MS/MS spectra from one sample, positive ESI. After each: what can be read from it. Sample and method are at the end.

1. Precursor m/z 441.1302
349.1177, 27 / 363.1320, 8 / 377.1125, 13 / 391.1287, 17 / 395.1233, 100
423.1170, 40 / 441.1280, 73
Tentative formulas, best first: C22H21N2O8+ (score 0.84, explains 93%). The first would be C22H20N2O8 as [M+H]+. If C22H21N2O8+: fragment formulas: 423.1170 C22H19N2O7+, 395.1233 C21H19N2O6+, 377.1125 C21H17N2O5+, 349.1177 C20H17N2O4+. Observed at 360 s.

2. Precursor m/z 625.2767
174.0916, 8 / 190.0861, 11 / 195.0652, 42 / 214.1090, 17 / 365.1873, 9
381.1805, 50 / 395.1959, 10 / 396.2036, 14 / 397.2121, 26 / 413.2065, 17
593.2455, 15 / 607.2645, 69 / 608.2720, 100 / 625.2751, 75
Tentatively COC(=O)C1C2CC3c4[nH]c5cc(OC)ccc5c4CC[N+]3([O-])CC2CC(OC(=O)c2cc(OC)c(OC)c(OC)c2)C1OC or a related isomer (C33H40N2O10, [M+H]+). Confidence 0.52. Observed at 364 s.
Peak formulas, by exact mass: 174.0916 C11H12NO+; 190.0861 C11H12NO2+; 195.0652 C10H11O4+; 365.1873 C22H25N2O3+; 381.1805 C22H25N2O4+; 395.1959 C23H27N2O4+; 396.2036 C20H30NO7+; 397.2121 C23H29N2O4+; 413.2065 C23H29N2O5+; 607.2645 C33H39N2O9+ loss of H2O; 608.2720 C33H40N2O9+•; 625.2751 C33H41N2O10+ (precursor)
Possible structures for C33H40N2O10 [M+H]+ (probability): COC(=O)C1C2CC3c4[nH]c5cc(OC)ccc5c4CC[N+]3([O-])CC2CC(OC(=O)c2cc(OC)c(OC)c(OC)c2)C1OC 0.36; not listed 0.64

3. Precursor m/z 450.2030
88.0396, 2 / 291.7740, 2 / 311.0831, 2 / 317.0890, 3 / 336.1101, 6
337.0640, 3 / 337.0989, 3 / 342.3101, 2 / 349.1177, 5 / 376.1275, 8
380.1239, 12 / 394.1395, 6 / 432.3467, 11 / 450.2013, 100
Losses from the precursor: C4H8 to 394.1395. Small ions: 88.0396 C3H6NO2+. Observed at 352 s.

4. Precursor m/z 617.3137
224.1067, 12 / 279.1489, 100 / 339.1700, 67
Tentative formulas, best first: C25H49N2O15+ (score 0.12, explains 96%). Observed at 376 s.

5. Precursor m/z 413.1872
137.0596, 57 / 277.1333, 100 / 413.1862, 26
Tentative formulas, best first: C23H26FN2O4+ (score 0.15, explains 68%); C26H25N2O3+ (score 0.11, explains 63%). Observed at 353 s.

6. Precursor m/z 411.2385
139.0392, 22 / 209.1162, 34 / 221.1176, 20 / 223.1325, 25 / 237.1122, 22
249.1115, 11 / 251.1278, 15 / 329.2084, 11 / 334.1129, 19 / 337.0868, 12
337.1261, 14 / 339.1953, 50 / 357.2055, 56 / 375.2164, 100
C22H35O7+; most likely C22H34O7 as [M+H]+. No structure assigned. Confidence 0.74. Observed at 370 s.
Peak formulas, by exact mass: 139.0392 C7H7O3+; 221.1176 C13H17O3+; 223.1325 C13H19O3+; 237.1122 C13H17O4+; 249.1115 C14H17O4+; 251.1278 C14H19O4+; 339.1953 C22H27O3+ loss of H8O4; 357.2055 C22H29O4+ loss of 3 H2O; 375.2164 C22H31O5+ loss of 2 H2O

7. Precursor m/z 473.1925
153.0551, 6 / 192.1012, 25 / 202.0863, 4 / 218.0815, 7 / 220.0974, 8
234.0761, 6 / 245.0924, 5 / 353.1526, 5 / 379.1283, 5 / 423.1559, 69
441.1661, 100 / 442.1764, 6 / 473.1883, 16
Tentative formulas, best first: C19H34N2NaO8S+ (score 0.23, explains 89%). Losses from the precursor: CH4O to 441.1661. Small ions: 153.0551 C8H9O3+. Observed at 335 s.

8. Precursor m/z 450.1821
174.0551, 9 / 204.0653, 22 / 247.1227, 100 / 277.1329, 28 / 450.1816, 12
Tentative formulas, best first: C28H24N3O3+ (score 0.08, explains 90%). Observed at 376 s.

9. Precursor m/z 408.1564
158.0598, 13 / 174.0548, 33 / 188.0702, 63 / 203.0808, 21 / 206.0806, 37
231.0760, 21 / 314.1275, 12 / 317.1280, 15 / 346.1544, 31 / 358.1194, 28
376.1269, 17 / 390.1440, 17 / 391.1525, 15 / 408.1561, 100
Ion formula probably C22H22N3O5+. Confidence 0.64. Observed at 342 s.
Peak formulas, by exact mass: 158.0598 C10H8NO+; 174.0548 C10H8NO2+; 188.0702 C11H10NO2+; 203.0808 C11H11N2O2+; 206.0806 C11H12NO3+; 231.0760 C12H11N2O3+; 314.1275 C20H16N3O+ loss of C2H6O4; 317.1280 C20H17N2O2+ loss of C2H5NO3; 346.1544 C21H20N3O2+ loss of CH2O3; 358.1194 C21H16N3O3+ loss of CH6O2; 390.1440 C22H20N3O4+ loss of H2O; 391.1525 C22H21N3O4+•; 408.1561 C22H22N3O5+ (precursor)

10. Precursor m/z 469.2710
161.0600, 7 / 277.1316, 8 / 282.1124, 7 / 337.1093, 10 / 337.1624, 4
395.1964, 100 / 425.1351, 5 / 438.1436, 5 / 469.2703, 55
C27H37N2O5+; most likely C27H36N2O5 as [M+H]+. No structure assigned. This scan alone may not settle the call. Confidence 0.72. Observed at 363 s.
Peak formulas, by exact mass: 161.0600 C10H9O2+; 282.1124 C17H16NO3+; 395.1964 C23H27N2O4+ loss of C4H10O; 469.2703 C27H37N2O5+ (precursor)

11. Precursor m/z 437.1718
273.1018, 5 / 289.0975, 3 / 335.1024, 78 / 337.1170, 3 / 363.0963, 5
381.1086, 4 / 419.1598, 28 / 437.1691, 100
Tentative formulas, best first: C24H25N2O6+ (score 0.84, explains 87%). The first would be C24H24N2O6 as [M+H]+. If C24H25N2O6+: assigned ions: 419.1598 C24H23N2O5+, 381.1086 C20H17N2O6+, 363.0963 C20H15N2O5+, 337.1170 C19H17N2O4+, 335.1024 C19H15N2O4+, 289.0975 C18H13N2O2+, 273.1018 C18H13N2O+. Observed at 342 s.

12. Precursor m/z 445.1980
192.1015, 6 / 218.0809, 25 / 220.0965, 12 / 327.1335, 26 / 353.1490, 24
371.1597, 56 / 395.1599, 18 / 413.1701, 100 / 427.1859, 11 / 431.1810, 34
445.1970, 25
C23H29N2O7+; most likely C23H28N2O7 as [M+H]+. No structure assigned. Class: Indoles and derivatives. Confidence 0.86. Observed at 342 s.
Peak formulas, by exact mass: 192.1015 C11H14NO2+; 218.0809 C12H12NO3+; 220.0965 C12H14NO3+; 327.1335 C18H19N2O4+; 353.1490 C20H21N2O4+ loss of C3H8O3; 371.1597 C20H23N2O5+ loss of C3H6O2; 395.1599 C22H23N2O5+ loss of CH6O2; 413.1701 C22H25N2O6+ loss of CH4O; 427.1859 C23H27N2O6+ loss of H2O; 431.1810 C22H27N2O7+ loss of CH2; 445.1970 C23H29N2O7+ (precursor)

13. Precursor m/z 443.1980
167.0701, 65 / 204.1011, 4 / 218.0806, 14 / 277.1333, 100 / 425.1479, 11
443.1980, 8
Tentative formulas, best first: C27H27N2O4+ (score 0.09, explains 72%). Observed at 349 s.

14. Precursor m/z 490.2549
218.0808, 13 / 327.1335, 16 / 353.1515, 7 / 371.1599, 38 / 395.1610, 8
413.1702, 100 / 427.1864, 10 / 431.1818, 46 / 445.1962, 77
Tentative formulas, best first: C25H36N3O7+ (score 0.37, explains 85%). Losses from the precursor: C2H7N to 445.1962, C3H9N to 431.1818. Observed at 344 s.

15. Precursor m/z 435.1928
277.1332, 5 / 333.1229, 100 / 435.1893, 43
Tentative formulas, best first: C25H27N2O5+ (score 0.14, explains 85%). Observed at 359 s.

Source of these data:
Sample origin: Ochrosia elliptica
MS platform: Orbitrap Fusion
Study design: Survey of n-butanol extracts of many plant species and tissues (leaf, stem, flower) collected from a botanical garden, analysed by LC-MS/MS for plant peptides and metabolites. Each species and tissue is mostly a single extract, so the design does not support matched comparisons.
Sample: material: stem; setting: botanical garden, adult live plants
Dataset: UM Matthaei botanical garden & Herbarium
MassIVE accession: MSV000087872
